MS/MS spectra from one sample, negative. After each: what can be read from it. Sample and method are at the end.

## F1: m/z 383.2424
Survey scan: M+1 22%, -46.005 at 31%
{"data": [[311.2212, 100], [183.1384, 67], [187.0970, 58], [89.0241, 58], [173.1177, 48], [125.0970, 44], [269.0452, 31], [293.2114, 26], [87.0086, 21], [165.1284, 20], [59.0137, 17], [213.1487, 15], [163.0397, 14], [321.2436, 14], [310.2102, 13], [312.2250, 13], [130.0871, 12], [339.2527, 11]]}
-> Neutral losses: CO2 to 339.2527. Ranked ion formulas (unconfirmed): C21H35O6- 0.89. If C21H35O6-: assigned ions: 339.2527 C20H35O4-, 311.2212 C18H31O4-, 293.2114 C18H29O3-, 213.1487 C12H21O3-, 187.0970 C9H15O4-, 183.1384 C11H19O2-, 173.1177 C9H17O3-, 165.1284 C11H17O-, 163.0397 C9H7O3-, 125.0970 C8H13O-, 89.0241 C3H5O3-, 87.0086 C3H3O3-, 59.0137 C2H3O2-. RT = 4.4 min Collision energy 30.

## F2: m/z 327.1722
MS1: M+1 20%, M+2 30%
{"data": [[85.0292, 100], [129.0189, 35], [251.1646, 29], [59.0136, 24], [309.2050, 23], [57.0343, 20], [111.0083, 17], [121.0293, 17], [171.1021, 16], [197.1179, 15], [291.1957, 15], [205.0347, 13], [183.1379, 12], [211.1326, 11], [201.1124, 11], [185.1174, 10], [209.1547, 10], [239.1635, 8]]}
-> A weak lead: FA 18:4;O, C18H28O3, [M+Cl]-. Another ion of the same compound would help confirm this. RT = 4.4 min Collision energy 30.
Peak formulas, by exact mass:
57.0343 C3H5O-
59.0136 C2H3O2-
85.0292 C4H5O2-
111.0083 C5H3O3-
121.0293 C7H5O2-
171.1021 C9H15O3- (C9H13Cl lost)
183.1379 C11H19O2- (C7H9ClO lost)
185.1174 C10H17O3- (C8H11Cl lost)
197.1179 C11H17O3- (C7H11Cl lost)
209.1547 C13H21O2- (C5H7ClO lost)
211.1326 C12H19O3- (C6H9Cl lost)
239.1635 C14H23O3- (C4H5Cl lost)
251.1646 C15H23O3- (C3H5Cl lost)
291.1957 C18H27O3- (HCl lost)

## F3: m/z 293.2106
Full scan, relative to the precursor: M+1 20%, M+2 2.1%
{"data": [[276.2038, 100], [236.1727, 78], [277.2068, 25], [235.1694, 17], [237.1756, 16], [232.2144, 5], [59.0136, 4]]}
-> Composition C18H29O3-; not identified further. Much of the strong signal is not assigned to this ion. RT = 4.4 min Collision energy 30.

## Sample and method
Organism or sample type: Medicago sativa (alfalfa silage)
MS platform: Thermo Orbitrap Exploris 120
Study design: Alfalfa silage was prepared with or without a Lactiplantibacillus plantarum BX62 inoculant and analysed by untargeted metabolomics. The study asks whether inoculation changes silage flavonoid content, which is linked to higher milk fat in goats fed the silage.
Run details: treatment: Lactiplantibacillus plantarum BX62 inoculation; material: alfalfa silage; method: negative mode; chromatography: Reversed phase; Phenomenex Kinetex HILIC (50 x 2.1 mm, 2.6 μm); factor: BX62 inoculation
Project: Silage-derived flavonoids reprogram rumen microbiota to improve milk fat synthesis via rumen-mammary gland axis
